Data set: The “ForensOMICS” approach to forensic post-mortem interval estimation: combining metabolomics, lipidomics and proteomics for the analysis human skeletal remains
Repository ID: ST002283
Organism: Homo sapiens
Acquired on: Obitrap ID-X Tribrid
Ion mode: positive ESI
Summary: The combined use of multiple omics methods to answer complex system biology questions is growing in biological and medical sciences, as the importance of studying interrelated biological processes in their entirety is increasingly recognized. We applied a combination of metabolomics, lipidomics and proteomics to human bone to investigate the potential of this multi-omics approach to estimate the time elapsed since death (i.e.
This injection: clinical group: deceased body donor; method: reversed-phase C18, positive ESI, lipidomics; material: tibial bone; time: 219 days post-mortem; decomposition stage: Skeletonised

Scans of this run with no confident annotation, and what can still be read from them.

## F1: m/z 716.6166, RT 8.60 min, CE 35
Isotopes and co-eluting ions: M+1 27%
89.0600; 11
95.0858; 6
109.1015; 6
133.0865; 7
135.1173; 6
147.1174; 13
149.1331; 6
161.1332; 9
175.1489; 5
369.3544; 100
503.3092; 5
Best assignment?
Fragments with one fitting formula: 109.1015 C8H13+, 95.0858 C7H11+, 89.0600 C4H9O2+. Formula: undetermined. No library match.

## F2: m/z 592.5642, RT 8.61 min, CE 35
85.1009; 14 <C6H13+>
87.0437; 21 <C4H7O2+>
89.0594; 100
98.8972; 9
133.0856; 64
142.8629; 9
177.1117; 34
194.1376; 8
208.2051; 32 <C14H26N+>
215.1748; 9
221.1381; 21
236.2369; 13 <C16H30N+>
239.1482; 13
262.2523; 68 <C18H32N+>
264.2680; 99 <C18H34N+>
280.2631; 11 <C18H34NO+>
282.2796; 15
290.2831; 30 <C20H36N+>
371.3752; 9
471.9104; 9
556.5443; 12 <C38H70NO+ loss of 2 H2O>
574.5529; 80 <C38H72NO2+ loss of H2O>
Best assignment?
Tentatively the lipid Cer 38:2;O2 (C38H73NO3, [M+H]+). The spectrum may be mixed.

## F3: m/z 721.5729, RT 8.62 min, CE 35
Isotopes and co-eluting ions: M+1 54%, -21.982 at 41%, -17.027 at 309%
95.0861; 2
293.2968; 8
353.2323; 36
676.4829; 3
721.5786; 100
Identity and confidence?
Formula: undetermined. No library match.

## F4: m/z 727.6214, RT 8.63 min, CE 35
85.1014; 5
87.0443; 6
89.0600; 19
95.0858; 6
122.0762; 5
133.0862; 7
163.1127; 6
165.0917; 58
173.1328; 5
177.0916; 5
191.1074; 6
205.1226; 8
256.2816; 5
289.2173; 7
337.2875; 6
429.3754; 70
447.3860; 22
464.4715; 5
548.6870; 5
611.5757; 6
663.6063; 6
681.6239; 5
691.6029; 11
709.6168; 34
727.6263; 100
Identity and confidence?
Fragments with one fitting formula: 95.0858 C7H11+, 89.0600 C4H9O2+, 87.0443 C4H7O2+, 85.1014 C6H13+. Often a marker: 89.0600 (polyethylene glycol unit); isomers are possible. Formula: undetermined. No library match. The spectrum may be mixed.

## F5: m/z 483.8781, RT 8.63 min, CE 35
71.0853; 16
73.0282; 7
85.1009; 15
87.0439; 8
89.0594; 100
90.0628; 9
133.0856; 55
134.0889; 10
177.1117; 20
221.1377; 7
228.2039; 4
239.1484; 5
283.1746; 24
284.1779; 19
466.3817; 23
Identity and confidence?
Fragments with one fitting formula: 89.0594 C4H9O2+, 87.0439 C4H7O2+, 85.1009 C6H13+, 73.0282 C3H5O2+, 71.0853 C5H11+. Often a marker: 89.0594 (polyethylene glycol unit); isomers are possible. Formula: undetermined. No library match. The spectrum may be mixed.

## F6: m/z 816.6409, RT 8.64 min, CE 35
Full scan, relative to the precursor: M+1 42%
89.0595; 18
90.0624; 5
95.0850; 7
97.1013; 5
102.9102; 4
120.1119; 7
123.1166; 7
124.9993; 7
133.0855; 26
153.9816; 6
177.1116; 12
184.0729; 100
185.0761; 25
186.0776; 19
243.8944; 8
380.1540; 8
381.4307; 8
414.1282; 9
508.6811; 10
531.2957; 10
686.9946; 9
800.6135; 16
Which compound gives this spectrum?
Probably PC 38:2, C46H88NO8P, as [M+H]+. The selected precursor is its M+2 isotope peak.

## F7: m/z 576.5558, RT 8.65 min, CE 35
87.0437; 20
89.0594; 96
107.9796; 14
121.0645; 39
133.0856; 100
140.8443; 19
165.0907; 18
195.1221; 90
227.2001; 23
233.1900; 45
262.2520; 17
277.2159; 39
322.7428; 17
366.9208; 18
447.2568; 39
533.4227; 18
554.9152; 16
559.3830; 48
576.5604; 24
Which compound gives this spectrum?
Fragments with one fitting formula: 165.0907 C10H13O2+, 121.0645 C8H9O+, 89.0594 C4H9O2+, 87.0437 C4H7O2+. Often a marker: 89.0594 (polyethylene glycol unit); isomers are possible. Formula: undetermined. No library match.

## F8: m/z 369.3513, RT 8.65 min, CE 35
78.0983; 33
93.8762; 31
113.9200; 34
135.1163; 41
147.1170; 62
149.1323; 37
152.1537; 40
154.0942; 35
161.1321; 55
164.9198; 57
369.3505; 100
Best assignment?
Ion formula C27H45+; adduct and structure open. This scan alone may not settle the call.

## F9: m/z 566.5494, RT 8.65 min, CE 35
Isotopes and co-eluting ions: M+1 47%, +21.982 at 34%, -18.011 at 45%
196.2054; 9 <C13H26N+>
208.2054; 100 <C14H26N+>
226.2159; 12 <C14H28NO+>
236.2366; 8 <C16H30N+>
264.2678; 29 <C18H34N+>
530.5280; 7 <C36H68NO+ loss of 2 H2O>
548.5383; 32 <C36H70NO2+ loss of H2O>
What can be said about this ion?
Tentatively the lipid Cer 36:1;O2 (C36H71NO3, [M+H]+).

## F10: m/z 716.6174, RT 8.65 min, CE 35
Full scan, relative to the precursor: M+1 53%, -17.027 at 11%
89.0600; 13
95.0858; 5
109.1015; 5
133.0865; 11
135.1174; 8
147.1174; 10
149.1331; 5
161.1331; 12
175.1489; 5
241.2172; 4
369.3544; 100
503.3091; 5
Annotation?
Fragments with one fitting formula: 95.0858 C7H11+, 89.0600 C4H9O2+. Formula: undetermined. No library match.

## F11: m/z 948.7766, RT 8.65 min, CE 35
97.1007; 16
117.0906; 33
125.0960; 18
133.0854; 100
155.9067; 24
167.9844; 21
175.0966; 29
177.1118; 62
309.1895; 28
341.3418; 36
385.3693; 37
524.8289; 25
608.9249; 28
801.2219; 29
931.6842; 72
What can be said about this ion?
Best ion formula, uncertain: C57H104NO9+. The selected precursor is its M+2 isotope peak. The spectrum may be mixed.

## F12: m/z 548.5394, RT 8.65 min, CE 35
73.0281; 6 <C3H5O2+>
82.0647; 5 <C5H8N+>
85.1008; 5 <C6H13+>
87.0437; 7 <C4H7O2+>
89.0593; 24
107.0487; 22 <C7H7O+>
133.0854; 14
149.0592; 13
177.1117; 9
196.2053; 9 <C13H26N+>
199.1247; 5
208.2054; 100 <C14H26N+>
226.2160; 15 <C14H28NO+>
236.2368; 8 <C16H30N+>
264.2679; 26 <C18H34N+>
419.3526; 7
530.5306; 5
548.5399; 25 <precursor>
Which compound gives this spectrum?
Tentatively the lipid Cer 36:1;O2 (C36H71NO3, [M+H-H2O]+). The spectrum may be mixed.

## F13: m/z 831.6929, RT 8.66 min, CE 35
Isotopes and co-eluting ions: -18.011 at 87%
124.9994; 4 <C2H6O4P+>
184.0729; 100 <C5H15NO4P+>
What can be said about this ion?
Likely formula C47H95N2O7P ([M+H]+, ion C47H96N2O7P+).

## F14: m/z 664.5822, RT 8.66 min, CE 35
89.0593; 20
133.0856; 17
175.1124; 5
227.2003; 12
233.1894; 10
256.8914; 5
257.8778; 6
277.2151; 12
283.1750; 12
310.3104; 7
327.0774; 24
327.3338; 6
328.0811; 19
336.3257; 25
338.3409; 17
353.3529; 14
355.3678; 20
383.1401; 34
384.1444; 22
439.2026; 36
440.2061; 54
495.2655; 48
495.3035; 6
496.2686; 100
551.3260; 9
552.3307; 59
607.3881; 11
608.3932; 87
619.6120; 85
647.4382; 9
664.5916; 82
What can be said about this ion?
Fragments with one fitting formula: 89.0593 C4H9O2+. Often a marker: 89.0593 (polyethylene glycol unit); isomers are possible. Formula: undetermined. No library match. The spectrum may be mixed.

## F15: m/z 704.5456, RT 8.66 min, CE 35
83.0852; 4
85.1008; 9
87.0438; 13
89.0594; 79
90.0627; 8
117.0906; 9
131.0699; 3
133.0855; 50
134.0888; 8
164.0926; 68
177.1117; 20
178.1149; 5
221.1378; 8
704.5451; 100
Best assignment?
Fragments with one fitting formula: 164.0926 C7H10N5+, 117.0906 C6H13O2+, 89.0594 C4H9O2+, 87.0438 C4H7O2+, 85.1008 C6H13+, 83.0852 C6H11+. Often a marker: 89.0594 (polyethylene glycol unit); isomers are possible. Formula: undetermined. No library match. The spectrum may be mixed.

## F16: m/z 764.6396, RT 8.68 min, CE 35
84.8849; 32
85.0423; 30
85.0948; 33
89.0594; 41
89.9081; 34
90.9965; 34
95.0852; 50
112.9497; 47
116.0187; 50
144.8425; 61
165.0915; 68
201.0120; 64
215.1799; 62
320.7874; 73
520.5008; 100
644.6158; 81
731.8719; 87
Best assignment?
Best ion formula, uncertain: C46H86NO7+. This scan alone may not settle the call.
